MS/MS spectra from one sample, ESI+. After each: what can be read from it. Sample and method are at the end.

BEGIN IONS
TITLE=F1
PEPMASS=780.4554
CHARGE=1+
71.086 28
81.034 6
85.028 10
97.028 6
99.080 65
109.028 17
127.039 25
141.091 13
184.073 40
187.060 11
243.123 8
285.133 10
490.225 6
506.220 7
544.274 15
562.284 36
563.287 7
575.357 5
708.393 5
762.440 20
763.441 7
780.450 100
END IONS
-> Low-mass fragments fit 141.091 C8H13O2+, 127.039 C6H7O3+, 109.028 C6H5O2+, 99.080 C6H11O+, 97.028 C5H5O2+, 85.028 C4H5O2+, 81.034 C5H5O+, 71.086 C5H11+. It comes off at 6.9 min.

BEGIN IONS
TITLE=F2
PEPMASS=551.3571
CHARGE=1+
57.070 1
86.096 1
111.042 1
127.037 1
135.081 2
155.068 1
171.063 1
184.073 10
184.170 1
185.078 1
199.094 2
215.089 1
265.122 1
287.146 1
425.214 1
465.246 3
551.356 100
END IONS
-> Low-mass fragments fit 135.081 C9H11O+, 86.096 C5H12N+, 57.070 C4H9+. It comes off at 7.1 min.

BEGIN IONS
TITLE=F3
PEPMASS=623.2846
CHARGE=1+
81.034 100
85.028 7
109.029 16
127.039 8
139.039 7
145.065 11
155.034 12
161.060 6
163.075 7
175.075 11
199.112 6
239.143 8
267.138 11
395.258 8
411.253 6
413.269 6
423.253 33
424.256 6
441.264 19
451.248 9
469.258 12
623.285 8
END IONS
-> Ion formula probably C33H44NaO10+. This ion alone may not settle the call. It comes off at 7.0 min.
Annotated peaks: m/z 81.034 C5H5O+ | m/z 85.028 C4H5O2+ | m/z 109.029 C6H5O2+ | m/z 127.039 C6H7O3+ | m/z 139.039 C7H7O3+ | m/z 145.065 C10H9O+ | m/z 155.034 C7H7O4+ | m/z 161.060 C10H9O2+ | m/z 163.075 C10H11O2+ | m/z 175.075 C11H11O2+ | m/z 199.112 C14H15O+ | m/z 239.143 C17H19O+ | m/z 267.138 C18H19O2+ | m/z 395.258 C26H35O3+ | m/z 411.253 C26H35O4+ | m/z 413.269 C26H37O4+ | m/z 423.253 C27H35O4+ | m/z 441.264 C27H37O5+ | m/z 451.248 C28H35O5+ | m/z 469.258 C28H37O6+ | m/z 623.285 precursor

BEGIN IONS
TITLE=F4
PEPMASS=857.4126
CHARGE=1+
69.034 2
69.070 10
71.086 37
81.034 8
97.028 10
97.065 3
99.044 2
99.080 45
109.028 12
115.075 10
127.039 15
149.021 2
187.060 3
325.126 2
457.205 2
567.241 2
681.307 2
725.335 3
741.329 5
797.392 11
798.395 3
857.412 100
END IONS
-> Ion formula probably C40H66NaO18+. This ion alone may not settle the call. It comes off at 6.9 min.
Annotated peaks: m/z 69.034 C4H5O+ | m/z 69.070 C5H9+ | m/z 71.086 C5H11+ | m/z 81.034 C5H5O+ | m/z 97.028 C5H5O2+ | m/z 97.065 C6H9O+ | m/z 99.044 C5H7O2+ | m/z 99.080 C6H11O+ | m/z 109.028 C6H5O2+ | m/z 115.075 C6H11O2+ | m/z 127.039 C6H7O3+ | m/z 149.021 C6H6NaO3+ | m/z 187.060 C8H11O5+ | m/z 325.126 C14H22NaO7+ | m/z 457.205 C20H34NaO10+ | m/z 567.241 C26H40NaO12+ | m/z 725.335 C34H54NaO15+ | m/z 741.329 C34H54NaO16+ | m/z 797.392 C38H62NaO16+ | m/z 857.412 precursor

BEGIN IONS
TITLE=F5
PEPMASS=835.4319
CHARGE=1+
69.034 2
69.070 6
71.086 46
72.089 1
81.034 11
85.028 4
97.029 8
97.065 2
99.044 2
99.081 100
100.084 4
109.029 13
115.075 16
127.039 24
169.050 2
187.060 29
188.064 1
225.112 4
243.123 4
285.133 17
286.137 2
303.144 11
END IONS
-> Ion formula probably C40H67O18+. It comes off at 6.9 min.
Annotated peaks: m/z 69.070 C5H9+ | m/z 71.086 C5H11+ | m/z 81.034 C5H5O+ | m/z 97.029 C5H5O2+ | m/z 99.081 C6H11O+ | m/z 109.029 C6H5O2+ | m/z 115.075 C6H11O2+ | m/z 127.039 C6H7O3+ | m/z 187.060 C8H11O5+ | m/z 285.133 C14H21O6+ | m/z 303.144 C14H23O7+

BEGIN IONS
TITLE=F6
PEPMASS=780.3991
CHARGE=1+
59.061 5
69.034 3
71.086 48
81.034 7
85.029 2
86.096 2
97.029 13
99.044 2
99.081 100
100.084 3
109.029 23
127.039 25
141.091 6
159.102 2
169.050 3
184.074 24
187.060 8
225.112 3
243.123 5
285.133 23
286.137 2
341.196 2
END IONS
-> Ion formula probably C36H62NO17+. It comes off at 7.0 min.
Annotated peaks: m/z 71.086 C5H11+ | m/z 81.034 C5H5O+ | m/z 97.029 C5H5O2+ | m/z 99.081 C6H11O+ | m/z 109.029 C6H5O2+ | m/z 127.039 C6H7O3+ | m/z 141.091 C8H13O2+ | m/z 184.074 C9H12O4+• | m/z 187.060 C8H11O5+ | m/z 243.123 C12H19O5+ | m/z 285.133 C14H21O6+

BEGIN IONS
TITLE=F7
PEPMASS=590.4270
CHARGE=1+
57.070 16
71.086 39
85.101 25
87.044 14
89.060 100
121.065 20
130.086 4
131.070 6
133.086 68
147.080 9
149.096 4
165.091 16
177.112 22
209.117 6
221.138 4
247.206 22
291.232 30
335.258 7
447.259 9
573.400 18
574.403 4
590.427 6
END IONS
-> [M+NH4]+ of C31H56O9; a weak lead is CCCCCCCCCc1ccc(OCCOCCOCCOCCOCCOCCOCCOCCO)cc1 or something close to it. Likely class: Phenol ethers. It comes off at 7.1 min.
Annotated peaks: m/z 57.070 C4H9+ | m/z 71.086 C5H11+ | m/z 85.101 C6H13+ | m/z 87.044 C4H7O2+ | m/z 121.065 C8H9O+ | m/z 131.070 C6H11O3+ | m/z 147.080 C10H11O+ | m/z 165.091 C10H13O2+ | m/z 209.117 C12H17O3+ | m/z 247.206 C17H27O+ | m/z 291.232 C19H31O2+ | m/z 447.259 C22H39O9+ | m/z 573.400 C31H57O9+ | m/z 590.427 precursor
Chance of each structure for C31H56O9 [M+NH4]+: 30% CCCCCCCCCc1ccc(OCCOCCOCCOCCOCCOCCOCCOCCO)cc1 | 20% CCCCCCC(C)(C)c1ccc(OCCOCCOCCOCCOCCOCCOCCOCCO)cc1 | 50% none of these

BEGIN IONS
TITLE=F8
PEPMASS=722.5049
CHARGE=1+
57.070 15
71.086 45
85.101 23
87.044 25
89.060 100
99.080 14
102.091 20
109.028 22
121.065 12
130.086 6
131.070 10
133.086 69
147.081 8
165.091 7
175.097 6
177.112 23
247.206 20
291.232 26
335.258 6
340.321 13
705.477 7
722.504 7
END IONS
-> [M+NH4]+ of C37H68O12; a weak lead is CCCCCCCCCc1ccc(OCCOCCOCCOCCOCCOCCOCCOCCOCCOCCOCCO)cc1 or something close to it. Likely class: Phenol ethers. It comes off at 7.0 min.
Annotated peaks: m/z 57.070 C4H9+ | m/z 71.086 C5H11+ | m/z 85.101 C6H13+ | m/z 87.044 C4H7O2+ | m/z 89.060 C4H9O2+ | m/z 99.080 C6H11O+ | m/z 109.028 C6H5O2+ | m/z 121.065 C8H9O+ | m/z 131.070 C6H11O3+ | m/z 133.086 C6H13O3+ | m/z 147.081 C10H11O+ | m/z 165.091 C10H13O2+ | m/z 175.097 C8H15O4+ | m/z 177.112 C8H17O4+ | m/z 247.206 C17H27O+ | m/z 291.232 C19H31O2+ | m/z 335.258 C21H35O3+ | m/z 340.321 C21H42NO2+ | m/z 705.477 C37H69O12+ | m/z 722.504 precursor
Chance of each structure for C37H68O12 [M+NH4]+: 37% CCCCCCCCCc1ccc(OCCOCCOCCOCCOCCOCCOCCOCCOCCOCCOCCO)cc1 | 11% CCCCCCC(C)(C)c1ccc(OCCOCCOCCOCCOCCOCCOCCOCCOCCOCCOCCO)cc1 | 6% CCC(C)CCC(CC)c1ccc(OCCOCCOCCOCCOCCOCCOCCOCCOCCOCCOCCO)cc1 | 46% none of these

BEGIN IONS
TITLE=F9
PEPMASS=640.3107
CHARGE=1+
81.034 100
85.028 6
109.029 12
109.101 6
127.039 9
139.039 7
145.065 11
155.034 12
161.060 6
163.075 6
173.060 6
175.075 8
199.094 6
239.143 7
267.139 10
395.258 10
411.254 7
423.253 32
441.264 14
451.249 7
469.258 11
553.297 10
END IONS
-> Ranked ion formulas (unconfirmed): C33H47NNaO10+ 0.08. Low-mass fragments fit 155.034 C7H7O4+, 139.039 C7H7O3+, 127.039 C6H7O3+, 109.101 C8H13+, 109.029 C6H5O2+, 85.028 C4H5O2+, 81.034 C5H5O+. It comes off at 7.0 min.

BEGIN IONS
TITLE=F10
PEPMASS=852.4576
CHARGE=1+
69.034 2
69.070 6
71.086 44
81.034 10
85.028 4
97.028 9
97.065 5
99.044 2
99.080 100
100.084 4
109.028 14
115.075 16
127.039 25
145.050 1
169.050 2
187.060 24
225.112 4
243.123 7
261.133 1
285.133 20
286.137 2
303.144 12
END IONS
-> Ion formula probably C40H70NO18+. This ion alone may not settle the call. It comes off at 6.9 min.
Annotated peaks: m/z 69.070 C5H9+ | m/z 71.086 C5H11+ | m/z 81.034 C5H5O+ | m/z 85.028 C4H5O2+ | m/z 97.028 C5H5O2+ | m/z 97.065 C6H9O+ | m/z 99.080 C6H11O+ | m/z 109.028 C6H5O2+ | m/z 115.075 C6H11O2+ | m/z 127.039 C6H7O3+ | m/z 187.060 C8H11O5+ | m/z 225.112 C12H17O4+ | m/z 243.123 C12H19O5+ | m/z 285.133 C14H21O6+ | m/z 303.144 C14H23O7+

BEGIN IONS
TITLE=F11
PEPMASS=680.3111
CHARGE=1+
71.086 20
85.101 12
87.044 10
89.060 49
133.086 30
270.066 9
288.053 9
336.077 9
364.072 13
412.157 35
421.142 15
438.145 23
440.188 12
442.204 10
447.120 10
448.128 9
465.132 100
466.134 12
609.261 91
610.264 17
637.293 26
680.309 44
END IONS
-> Low-mass fragments fit 133.086 C6H13O3+, 89.060 C4H9O2+, 87.044 C4H7O2+, 85.101 C6H13+, 71.086 C5H11+. Often a marker: 133.086 (polyethylene glycol unit), 89.060 (polyethylene glycol unit); isomers are possible. It comes off at 7.0 min.

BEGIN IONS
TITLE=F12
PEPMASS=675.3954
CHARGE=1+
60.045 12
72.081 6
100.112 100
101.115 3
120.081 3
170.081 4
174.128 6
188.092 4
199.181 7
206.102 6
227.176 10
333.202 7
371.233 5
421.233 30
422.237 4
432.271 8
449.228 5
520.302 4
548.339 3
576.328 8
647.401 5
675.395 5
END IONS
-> Ion formula probably C35H55N4O9+. This ion alone may not settle the call. It comes off at 6.8 min.
Annotated peaks: m/z 60.045 C2H6NO+ | m/z 72.081 C4H10N+ | m/z 100.112 C6H14N+ | m/z 174.128 C12H16N+ | m/z 199.181 C11H23N2O+ | m/z 206.102 C8H16NO5+ | m/z 227.176 C12H23N2O2+ | m/z 333.202 C15H29N2O6+ | m/z 371.233 C22H31N2O3+ | m/z 421.233 C22H33N2O6+ | m/z 432.271 C20H38N3O7+ | m/z 449.228 C23H33N2O7+ | m/z 576.328 C30H46N3O8+ | m/z 647.401 C34H55N4O8+ | m/z 675.395 precursor

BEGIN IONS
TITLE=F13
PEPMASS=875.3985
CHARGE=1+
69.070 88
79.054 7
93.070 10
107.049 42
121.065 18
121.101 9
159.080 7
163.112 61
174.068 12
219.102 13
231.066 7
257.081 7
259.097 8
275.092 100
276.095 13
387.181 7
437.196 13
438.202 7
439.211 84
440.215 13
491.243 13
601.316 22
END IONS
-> Low-mass fragments fit 163.112 C11H15O+, 121.065 C8H9O+, 107.049 C7H7O+, 93.070 C7H9+, 79.054 C6H7+, 69.070 C5H9+. It comes off at 6.9 min.

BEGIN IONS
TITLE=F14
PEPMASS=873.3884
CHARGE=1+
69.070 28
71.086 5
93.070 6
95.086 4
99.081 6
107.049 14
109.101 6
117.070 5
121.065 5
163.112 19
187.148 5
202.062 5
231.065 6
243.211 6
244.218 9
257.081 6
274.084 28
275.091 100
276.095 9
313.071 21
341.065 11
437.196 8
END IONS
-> Ion formula probably C40H66KO18+. This ion alone may not settle the call. It comes off at 7.1 min.
Annotated peaks: m/z 69.070 C5H9+ | m/z 71.086 C5H11+ | m/z 93.070 C7H9+ | m/z 95.086 C7H11+ | m/z 99.081 C6H11O+ | m/z 107.049 C7H7O+ | m/z 109.101 C8H13+ | m/z 117.070 C9H9+ | m/z 121.065 C8H9O+ | m/z 163.112 C11H15O+ | m/z 187.148 C14H19+ | m/z 231.065 C13H11O4+ | m/z 243.211 C18H27+ | m/z 257.081 C15H13O4+ | m/z 274.084 C15H14O5+• | m/z 275.091 C15H15O5+ | m/z 313.071 C17H13O6+ | m/z 341.065 C18H13O7+ | m/z 437.196 C26H29O6+

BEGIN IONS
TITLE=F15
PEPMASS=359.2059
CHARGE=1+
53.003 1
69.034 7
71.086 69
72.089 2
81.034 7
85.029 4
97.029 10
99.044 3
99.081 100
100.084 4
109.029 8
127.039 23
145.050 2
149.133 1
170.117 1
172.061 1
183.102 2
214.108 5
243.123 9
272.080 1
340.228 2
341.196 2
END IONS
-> Ion formula probably C18H31O7+. This scan alone may not settle the call. It comes off at 7.0 min.
Annotated peaks: m/z 69.034 C4H5O+ | m/z 71.086 C5H11+ | m/z 81.034 C5H5O+ | m/z 97.029 C5H5O2+ | m/z 99.081 C6H11O+ | m/z 109.029 C6H5O2+ | m/z 127.039 C6H7O3+ | m/z 243.123 C12H19O5+

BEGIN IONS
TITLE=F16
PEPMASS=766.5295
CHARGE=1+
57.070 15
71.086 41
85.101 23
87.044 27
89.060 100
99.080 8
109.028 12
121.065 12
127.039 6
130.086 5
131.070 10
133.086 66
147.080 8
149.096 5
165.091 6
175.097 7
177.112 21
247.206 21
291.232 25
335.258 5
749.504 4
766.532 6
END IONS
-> [M+NH4]+ of C39H72O13; a weak lead is CCCCCCCCCc1ccc(OCCOCCOCCOCCOCCOCCOCCOCCOCCOCCOCCOCCO)cc1 or something close to it. It comes off at 7.0 min.
Annotated peaks: m/z 57.070 C4H9+ | m/z 71.086 C5H11+ | m/z 85.101 C6H13+ | m/z 87.044 C4H7O2+ | m/z 89.060 C4H9O2+ | m/z 99.080 C6H11O+ | m/z 109.028 C6H5O2+ | m/z 121.065 C8H9O+ | m/z 127.039 C6H7O3+ | m/z 131.070 C6H11O3+ | m/z 133.086 C6H13O3+ | m/z 147.080 C10H11O+ | m/z 149.096 C10H13O+ | m/z 165.091 C10H13O2+ | m/z 175.097 C8H15O4+ | m/z 177.112 C8H17O4+ | m/z 247.206 C17H27O+ | m/z 291.232 C19H31O2+ | m/z 335.258 C21H35O3+ | m/z 766.532 precursor
Chance of each structure for C39H72O13 [M+NH4]+: 33% CCCCCCCCCc1ccc(OCCOCCOCCOCCOCCOCCOCCOCCOCCOCCOCCOCCO)cc1 | 4% CCCCCCC(C)(C)c1ccc(OCCOCCOCCOCCOCCOCCOCCOCCOCCOCCOCCOCCO)cc1 | 63% none of these

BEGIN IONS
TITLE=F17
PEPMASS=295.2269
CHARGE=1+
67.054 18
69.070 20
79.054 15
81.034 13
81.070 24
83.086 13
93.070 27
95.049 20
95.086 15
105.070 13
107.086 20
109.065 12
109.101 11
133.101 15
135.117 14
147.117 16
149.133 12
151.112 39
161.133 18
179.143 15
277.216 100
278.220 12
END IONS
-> C18H31O3+; most likely C18H30O3 as [M+H]+. No structure assigned. Likely class: Fatty Acyls. It comes off at 6.9 min.
Annotated peaks: m/z 67.054 C5H7+ | m/z 69.070 C5H9+ | m/z 79.054 C6H7+ | m/z 81.034 C5H5O+ | m/z 81.070 C6H9+ | m/z 83.086 C6H11+ | m/z 93.070 C7H9+ | m/z 95.049 C6H7O+ | m/z 95.086 C7H11+ | m/z 105.070 C8H9+ | m/z 107.086 C8H11+ | m/z 109.065 C7H9O+ | m/z 109.101 C8H13+ | m/z 133.101 C10H13+ | m/z 135.117 C10H15+ | m/z 147.117 C11H15+ | m/z 149.133 C11H17+ | m/z 151.112 C10H15O+ | m/z 161.133 C12H17+ | m/z 179.143 C12H19O+ | m/z 277.216 C18H29O2+

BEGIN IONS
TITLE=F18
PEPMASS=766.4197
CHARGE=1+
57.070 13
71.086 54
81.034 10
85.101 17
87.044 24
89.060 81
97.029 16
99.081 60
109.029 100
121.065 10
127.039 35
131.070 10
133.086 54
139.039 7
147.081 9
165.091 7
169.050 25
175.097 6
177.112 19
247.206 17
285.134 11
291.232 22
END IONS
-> Ion formula probably C36H64NO16+. It comes off at 7.1 min.
Annotated peaks: m/z 57.070 C4H9+ | m/z 71.086 C5H11+ | m/z 81.034 C5H5O+ | m/z 85.101 C6H13+ | m/z 87.044 C4H7O2+ | m/z 89.060 C4H9O2+ | m/z 97.029 C5H5O2+ | m/z 99.081 C6H11O+ | m/z 109.029 C6H5O2+ | m/z 121.065 C8H9O+ | m/z 127.039 C6H7O3+ | m/z 131.070 C6H11O3+ | m/z 133.086 C6H13O3+ | m/z 139.039 C7H7O3+ | m/z 147.081 C10H11O+ | m/z 165.091 C10H13O2+ | m/z 169.050 C8H9O4+ | m/z 175.097 C8H15O4+ | m/z 177.112 C8H17O4+ | m/z 247.206 C17H27O+ | m/z 285.134 C14H21O6+ | m/z 291.232 C19H31O2+

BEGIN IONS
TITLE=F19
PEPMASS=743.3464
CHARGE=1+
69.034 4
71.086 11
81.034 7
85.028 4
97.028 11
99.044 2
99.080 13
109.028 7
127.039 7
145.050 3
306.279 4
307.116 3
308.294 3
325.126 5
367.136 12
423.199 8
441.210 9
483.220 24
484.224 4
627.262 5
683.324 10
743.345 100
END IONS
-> C34H56NaO16+; most likely C34H56O16 as [M+Na]+. No structure assigned. Likely class: Saccharolipids. It comes off at 7.0 min.
Annotated peaks: m/z 69.034 C4H5O+ | m/z 71.086 C5H11+ | m/z 81.034 C5H5O+ | m/z 85.028 C4H5O2+ | m/z 97.028 C5H5O2+ | m/z 99.044 C5H7O2+ | m/z 99.080 C6H11O+ | m/z 109.028 C6H5O2+ | m/z 127.039 C6H7O3+ | m/z 145.050 C6H9O4+ | m/z 307.116 C14H20NaO6+ | m/z 325.126 C14H22NaO7+ | m/z 367.136 C16H24NaO8+ | m/z 423.199 C20H32NaO8+ | m/z 441.210 C20H34NaO9+ | m/z 483.220 C22H36NaO10+ | m/z 627.262 C28H44NaO14+ | m/z 683.324 C32H52NaO14+ | m/z 743.345 precursor

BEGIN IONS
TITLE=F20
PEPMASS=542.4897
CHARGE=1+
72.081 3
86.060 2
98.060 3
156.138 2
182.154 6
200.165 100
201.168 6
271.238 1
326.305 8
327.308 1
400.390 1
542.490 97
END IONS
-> Ion formula probably C31H64N3O4+. It comes off at 7.0 min.
Annotated peaks: m/z 182.154 C11H20NO+ | m/z 200.165 C11H22NO2+ | m/z 326.305 C20H40NO2+ | m/z 542.490 precursor

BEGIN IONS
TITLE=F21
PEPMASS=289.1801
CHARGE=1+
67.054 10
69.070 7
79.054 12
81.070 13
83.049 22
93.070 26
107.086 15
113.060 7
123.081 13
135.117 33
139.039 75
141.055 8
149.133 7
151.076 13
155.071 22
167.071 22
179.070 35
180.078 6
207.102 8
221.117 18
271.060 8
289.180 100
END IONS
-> [M+H]+ of C18H24O3; a weak lead is prosolanapyrone I, CC=CC=CCCCCC=Cc1cc(OC)c(C)c(=O)o1 or something close to it. It comes off at 7.0 min.
Annotated peaks: m/z 67.054 C5H7+ | m/z 69.070 C5H9+ | m/z 79.054 C6H7+ | m/z 81.070 C6H9+ | m/z 83.049 C5H7O+ | m/z 93.070 C7H9+ | m/z 107.086 C8H11+ | m/z 113.060 C6H9O2+ | m/z 123.081 C8H11O+ | m/z 135.117 C10H15+ | m/z 139.039 C7H7O3+ | m/z 141.055 C7H9O3+ | m/z 149.133 C11H17+ | m/z 151.076 C9H11O2+ | m/z 155.071 C8H11O3+ | m/z 167.071 C9H11O3+ | m/z 179.070 C10H11O3+ | m/z 207.102 C12H15O3+ | m/z 221.117 C13H17O3+ | m/z 289.180 precursor
Chance of each structure for C18H24O3 [M+H]+: 37% prosolanapyrone I, CC=CC=CCCCCC=Cc1cc(OC)c(C)c(=O)o1 | 63% none of these

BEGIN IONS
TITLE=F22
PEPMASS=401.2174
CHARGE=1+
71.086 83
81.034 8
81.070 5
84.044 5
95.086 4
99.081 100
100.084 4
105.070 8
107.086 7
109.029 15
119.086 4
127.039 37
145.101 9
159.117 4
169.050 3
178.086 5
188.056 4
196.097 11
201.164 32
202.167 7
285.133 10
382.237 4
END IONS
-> C20H33O8+; most likely C20H32O8 as [M+H]+. No structure assigned. It comes off at 6.9 min.
Annotated peaks: m/z 71.086 C5H11+ | m/z 81.034 C5H5O+ | m/z 81.070 C6H9+ | m/z 99.081 C6H11O+ | m/z 105.070 C8H9+ | m/z 107.086 C8H11+ | m/z 109.029 C6H5O2+ | m/z 127.039 C6H7O3+ | m/z 145.101 C11H13+ | m/z 201.164 C15H21+ | m/z 285.133 C14H21O6+

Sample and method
Organism or sample type: Alternaria
Acquired on: Q Exactive
Extract: ethyl acetate
Material: fungal culture extract
Method: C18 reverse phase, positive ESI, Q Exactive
Time: 3 weeks
Project: Chemical and Genetic Fungal Diversity
